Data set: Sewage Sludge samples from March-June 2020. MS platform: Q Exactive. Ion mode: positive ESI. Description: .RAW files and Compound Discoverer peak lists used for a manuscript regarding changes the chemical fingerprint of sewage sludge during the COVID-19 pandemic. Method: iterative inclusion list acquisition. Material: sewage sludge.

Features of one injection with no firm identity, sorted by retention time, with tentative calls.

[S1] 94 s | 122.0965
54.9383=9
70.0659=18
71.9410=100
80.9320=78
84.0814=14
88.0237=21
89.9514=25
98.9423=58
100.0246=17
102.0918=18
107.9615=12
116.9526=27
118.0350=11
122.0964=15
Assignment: Reads as inorganic or metal-containing ion. A better scan would help confirm this.

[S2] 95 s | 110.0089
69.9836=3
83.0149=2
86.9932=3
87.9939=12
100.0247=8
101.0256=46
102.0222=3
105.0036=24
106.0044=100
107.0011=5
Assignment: Reads as magnesium adduct ion (MgC3H4NO2+). A better scan would help confirm this.

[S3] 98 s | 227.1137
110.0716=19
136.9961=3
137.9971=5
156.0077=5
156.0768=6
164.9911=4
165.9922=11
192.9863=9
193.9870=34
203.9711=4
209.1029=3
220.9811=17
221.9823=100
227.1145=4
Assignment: Tentative composition C9H15N4O3+. The call may need more than this one scan. Much of the strong signal is not assigned to this ion.

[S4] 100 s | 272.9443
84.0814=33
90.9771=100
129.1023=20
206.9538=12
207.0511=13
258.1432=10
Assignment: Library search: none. Formula: undetermined.

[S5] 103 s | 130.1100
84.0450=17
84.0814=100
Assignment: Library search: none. Formula: undetermined. By mass alone: 84.0814 C5H10N+. Commonly read as 84.0814 (lysine or pipecolate immonium), though other structures fit.

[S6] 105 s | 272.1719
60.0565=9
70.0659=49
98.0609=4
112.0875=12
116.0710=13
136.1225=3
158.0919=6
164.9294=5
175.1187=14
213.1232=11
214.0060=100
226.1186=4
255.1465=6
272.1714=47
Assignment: Ion C11H22N5O3+, likely [M+H]+ of C11H21N5O3; structure open. Class: Carboxylic acids and derivatives. A better scan would help confirm this.
Candidates for C11H21N5O3 [M+H]+, with the chance of each: NC(N)=NCCCC(N)C(=O)N1CCCC1C(=O)O: 23%; Prolylarginine, N=C(N)NCCCC(NC(=O)C1CCCN1)C(=O)O: 4%; none of these: 73%

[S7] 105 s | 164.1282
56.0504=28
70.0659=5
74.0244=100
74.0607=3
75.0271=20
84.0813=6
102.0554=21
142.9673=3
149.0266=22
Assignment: Tentative composition C7H18NO3+.

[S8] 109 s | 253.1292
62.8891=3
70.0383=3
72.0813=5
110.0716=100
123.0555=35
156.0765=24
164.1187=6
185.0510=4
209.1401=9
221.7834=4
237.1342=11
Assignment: Fragments: 123.0555 C6H7N2O+, 110.0716 C5H8N3+. Ion C11H17N4O3+, likely [M+H]+ of C11H16N4O3; structure open. Class: Carboxylic acids and derivatives.
Candidates for C11H16N4O3 [M+H]+, with the chance of each: Pro-His, O=C(O)C(Cc1cnc[nH]1)NC(=O)C1CCCN1: 17%; O=C(CCN1CC1)NC(Cc1cnc[nH]1)C(=O)O (in silico): 12%; Histidylproline, NC(Cc1c[nH]cn1)C(=O)N1CCCC1C(=O)O: 5%; none of these: 66%
